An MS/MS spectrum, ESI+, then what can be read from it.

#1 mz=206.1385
58.0651 77 C3H8N+ (C6H12O4 lost)
100.0758 85 C5H10NO+ (C4H10O3 lost)
102.0912 81 C5H12NO+ (C4H8O3 lost)
121.0886 109 C8H11N+•
146.1176 69 C7H16NO2+ (C2H4O2 lost)
206.1389 999 precursor
Call: Ion C9H20NO4+, likely [M+H]+ of C9H19NO4; structure open. Confidence 0.90. Energy setting: 30.
Candidates for C9H19NO4 [M+H]+, with the chance of each: Dexpanthenol, CC(C)(CO)C(O)C(=O)NCCCO: 0.11 | CC(=O)OCCOCCN(C)CCO (in silico): 0.07 | OCCCCN1COCCOCCO1 (in silico): 0.03 | none of these: 0.79
